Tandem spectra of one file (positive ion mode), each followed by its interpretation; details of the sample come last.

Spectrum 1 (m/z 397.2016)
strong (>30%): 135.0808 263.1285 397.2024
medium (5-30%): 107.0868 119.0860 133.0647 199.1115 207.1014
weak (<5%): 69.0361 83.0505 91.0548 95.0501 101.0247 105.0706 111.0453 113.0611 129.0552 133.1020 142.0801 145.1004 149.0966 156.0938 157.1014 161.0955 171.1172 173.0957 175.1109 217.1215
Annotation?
Tentative composition C24H29O5+. Confidence 0.58. RT = 1.1 min.
Ranked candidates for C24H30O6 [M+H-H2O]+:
- Dimethyldibenzylidene sorbitol, Cc1ccc(C2OC3COC(c4ccc(C)c(C)c4)OC3C(C(O)CO)O2)cc1C 10%
- Cc1cc(C)cc(C2OC3COC(c4cc(C)cc(C)c4)OC3C(C(O)CO)O2)c1 3%
- not listed 87%
Peak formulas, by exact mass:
- 397.2024 = precursor
- 263.1285 = C15H19O4+
- 207.1014 = C12H15O3+
- 199.1115 = C14H15O+
- 173.0957 = C12H13O+
- 171.1172 = C13H15+
- 157.1014 = C12H13+
- 149.0966 = C10H13O+
- 135.0808 = C9H11O+
- 133.1020 = C10H13+
- 133.0647 = C9H9O+
- 129.0552 = C6H9O3+
- 119.0860 = C9H11+
- 111.0453 = C6H7O2+
- 107.0868 = C8H11+
- 105.0706 = C8H9+
- 95.0501 = C6H7O+
- 91.0548 = C7H7+

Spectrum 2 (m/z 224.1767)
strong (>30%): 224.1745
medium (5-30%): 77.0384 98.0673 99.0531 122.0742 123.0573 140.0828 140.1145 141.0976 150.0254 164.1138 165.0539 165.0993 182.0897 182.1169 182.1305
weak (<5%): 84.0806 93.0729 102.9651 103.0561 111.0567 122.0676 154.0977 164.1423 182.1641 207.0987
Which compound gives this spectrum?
Neutral losses: C3H6 to 182.1305. Small ions: 154.0977 C7H12N3O+, 84.0806 C5H10N+, 77.0384 C6H5+. RT = 1.2 min

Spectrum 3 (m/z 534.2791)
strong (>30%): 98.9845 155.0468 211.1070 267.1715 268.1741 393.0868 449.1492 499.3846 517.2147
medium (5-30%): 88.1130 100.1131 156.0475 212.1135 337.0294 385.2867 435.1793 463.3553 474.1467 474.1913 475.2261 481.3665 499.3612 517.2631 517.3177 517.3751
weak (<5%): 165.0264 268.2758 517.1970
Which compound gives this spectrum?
Small ions: 100.1131 C6H14N+, 88.1130 C5H14N+. RT = 1.0 min

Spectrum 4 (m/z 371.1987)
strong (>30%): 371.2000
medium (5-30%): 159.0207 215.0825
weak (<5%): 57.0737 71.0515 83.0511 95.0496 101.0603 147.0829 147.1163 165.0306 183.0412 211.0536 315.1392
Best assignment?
Reads as metal adduct ion. Confidence 0.51. RT = 1.2 min

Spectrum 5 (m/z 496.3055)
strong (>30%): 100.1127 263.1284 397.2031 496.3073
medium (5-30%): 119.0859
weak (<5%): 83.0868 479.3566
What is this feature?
Candidate ion formulas, none certain: C30H42NO5+ (75% of fragment height). Assuming C30H42NO5+: fragment formulas: 397.2031 C24H29O5+, 263.1284 C15H19O4+, 119.0859 C9H11+, 100.1127 C6H14N+, 83.0868 C6H11+. RT = 1.0 min

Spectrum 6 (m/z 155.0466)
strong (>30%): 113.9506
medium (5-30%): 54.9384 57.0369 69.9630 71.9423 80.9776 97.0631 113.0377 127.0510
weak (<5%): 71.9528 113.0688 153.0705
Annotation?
Reads as inorganic or metal-containing ion. Confidence 0.80. RT = 1.1 min

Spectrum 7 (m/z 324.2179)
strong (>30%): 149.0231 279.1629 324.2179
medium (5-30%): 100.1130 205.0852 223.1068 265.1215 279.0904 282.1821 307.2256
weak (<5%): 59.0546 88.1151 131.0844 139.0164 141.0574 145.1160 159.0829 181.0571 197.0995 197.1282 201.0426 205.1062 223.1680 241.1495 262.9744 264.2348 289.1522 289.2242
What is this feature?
Composition C18H30NO4+; not identified further. A better scan would help confirm this. RT = 1.2 min

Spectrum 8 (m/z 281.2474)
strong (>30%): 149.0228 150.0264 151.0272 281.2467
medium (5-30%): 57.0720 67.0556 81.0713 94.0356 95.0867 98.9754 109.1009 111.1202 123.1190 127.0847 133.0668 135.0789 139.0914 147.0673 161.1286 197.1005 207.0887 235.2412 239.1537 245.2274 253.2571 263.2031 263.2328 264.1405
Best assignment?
Tentative composition C18H33O2+. A better scan would help confirm this. Some main peaks are unassigned, so the spectrum may be mixed. RT = 1.0 min

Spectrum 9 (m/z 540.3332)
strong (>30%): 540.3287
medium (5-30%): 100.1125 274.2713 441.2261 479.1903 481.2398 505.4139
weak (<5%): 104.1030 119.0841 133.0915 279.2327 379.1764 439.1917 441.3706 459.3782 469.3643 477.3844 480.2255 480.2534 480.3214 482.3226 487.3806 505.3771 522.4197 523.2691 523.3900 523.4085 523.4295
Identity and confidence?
Small ions: 100.1125 C6H14N+. RT = 1.2 min

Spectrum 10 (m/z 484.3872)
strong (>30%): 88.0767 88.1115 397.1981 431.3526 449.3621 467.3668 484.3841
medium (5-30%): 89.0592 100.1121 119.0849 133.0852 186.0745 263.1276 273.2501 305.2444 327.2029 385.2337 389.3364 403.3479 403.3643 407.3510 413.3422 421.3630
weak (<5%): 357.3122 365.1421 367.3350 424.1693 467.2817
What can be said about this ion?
Small ions: 119.0849 C9H11+, 100.1121 C6H14N+, 89.0592 C4H9O2+, 88.1115 C5H14N+, 88.0767 C4H10NO+. RT = 1.2 min

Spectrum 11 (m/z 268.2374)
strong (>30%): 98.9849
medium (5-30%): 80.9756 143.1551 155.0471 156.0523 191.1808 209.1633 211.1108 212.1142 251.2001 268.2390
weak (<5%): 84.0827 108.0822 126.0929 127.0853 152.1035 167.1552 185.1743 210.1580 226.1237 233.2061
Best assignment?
Neutral losses: C3H9N to 209.1633. Small ions: 143.1551 C8H19N2+. RT = 1.2 min

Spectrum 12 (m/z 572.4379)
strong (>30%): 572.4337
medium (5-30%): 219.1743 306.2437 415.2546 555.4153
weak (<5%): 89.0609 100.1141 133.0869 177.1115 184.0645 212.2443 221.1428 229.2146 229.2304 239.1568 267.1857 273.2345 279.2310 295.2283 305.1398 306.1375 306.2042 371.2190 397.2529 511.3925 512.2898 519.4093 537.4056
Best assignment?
Small ions: 133.0869 C6H13O3+, 89.0609 C4H9O2+. RT = 1.1 min

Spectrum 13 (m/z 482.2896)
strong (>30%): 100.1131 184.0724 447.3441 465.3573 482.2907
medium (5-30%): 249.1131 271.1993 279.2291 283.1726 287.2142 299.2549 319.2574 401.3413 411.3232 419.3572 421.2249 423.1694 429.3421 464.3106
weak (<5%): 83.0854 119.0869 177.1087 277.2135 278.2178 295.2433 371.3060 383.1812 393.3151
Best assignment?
Small ions: 100.1131 C6H14N+, 83.0854 C6H11+. RT = 1.1 min

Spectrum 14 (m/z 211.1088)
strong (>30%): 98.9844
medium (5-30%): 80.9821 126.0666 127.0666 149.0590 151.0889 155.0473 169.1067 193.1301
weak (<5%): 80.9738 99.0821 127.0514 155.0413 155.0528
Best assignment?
Tentatively Di-n-butyl phosphate, CCCCOP(=O)(O)OCCCC or a related isomer (C8H19O4P, [M+H]+). Class: Organic phosphoric acids and derivatives. Confidence 0.57. RT = 1.0 min.
Ranked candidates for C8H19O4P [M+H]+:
- Di-n-butyl phosphate, CCCCOP(=O)(O)OCCCC 44%
- bis(2-methylpropyl) hydrogen phosphate, CC(C)COP(=O)(O)OCC(C)C 9%
- not listed 47%
Peak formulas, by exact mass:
- 155.0473 = C4H12O4P+ (C4H8 lost)
- 127.0514 = C3H12O3P+ (C5H8O lost)
- 98.9844 = H4O4P+

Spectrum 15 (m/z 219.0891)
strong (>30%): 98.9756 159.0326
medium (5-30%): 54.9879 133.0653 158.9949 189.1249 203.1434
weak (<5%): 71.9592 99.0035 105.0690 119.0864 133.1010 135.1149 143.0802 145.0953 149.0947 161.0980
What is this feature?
Reads as metal adduct ion. Confidence 0.71. RT = 1.1 min

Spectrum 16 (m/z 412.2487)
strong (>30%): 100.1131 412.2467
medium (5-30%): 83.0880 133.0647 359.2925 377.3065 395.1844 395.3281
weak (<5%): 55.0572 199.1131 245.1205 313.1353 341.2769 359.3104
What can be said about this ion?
Small ions: 100.1131 C6H14N+. Candidate ion formulas, none certain: C25H34NO4+ (33% of fragment height). RT = 1.1 min

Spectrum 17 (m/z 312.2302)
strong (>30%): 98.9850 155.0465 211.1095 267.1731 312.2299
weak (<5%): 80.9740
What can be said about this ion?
Ion C14H35NO4P+, likely [M+NH4]+ of C14H31O4P; structure open. Class: Organic phosphoric acids and derivatives. Confidence 0.71. RT = 1.1 min.
Ranked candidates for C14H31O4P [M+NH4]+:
- dibutyl hexyl phosphate, CCCCCCOP(=O)(OCCCC)OCCCC 11%
- butyl ethyl octyl phosphate, CCCCCCCCOP(=O)(OCC)OCCCC 4%
- not listed 85%
Peak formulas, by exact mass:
- 312.2299 = precursor
- 267.1731 = C12H28O4P+ (C2H7N lost)
- 211.1095 = C8H20O4P+
- 155.0465 = C4H12O4P+
- 98.9850 = H4O4P+

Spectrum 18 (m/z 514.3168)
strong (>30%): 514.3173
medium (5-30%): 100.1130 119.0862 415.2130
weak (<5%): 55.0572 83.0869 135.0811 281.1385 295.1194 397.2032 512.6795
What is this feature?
Candidate ion formulas, none certain: C30H44NO6+ (85% of fragment height). Assuming C30H44NO6+: fragment formulas: 415.2130 C24H31O6+, 281.1385 C15H21O5+, 135.0811 C9H11O+, 119.0862 C9H11+, 100.1130 C6H14N+. RT = 1.0 min

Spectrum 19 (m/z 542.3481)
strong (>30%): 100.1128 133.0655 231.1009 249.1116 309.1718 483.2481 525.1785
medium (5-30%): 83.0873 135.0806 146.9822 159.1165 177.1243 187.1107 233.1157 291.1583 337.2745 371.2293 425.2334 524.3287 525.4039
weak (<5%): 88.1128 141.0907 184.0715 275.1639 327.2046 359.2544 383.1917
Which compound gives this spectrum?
Small ions: 159.1165 C12H15+, 100.1128 C6H14N+. RT = 1.2 min

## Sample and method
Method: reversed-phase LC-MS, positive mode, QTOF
Run type: pooled QC
Data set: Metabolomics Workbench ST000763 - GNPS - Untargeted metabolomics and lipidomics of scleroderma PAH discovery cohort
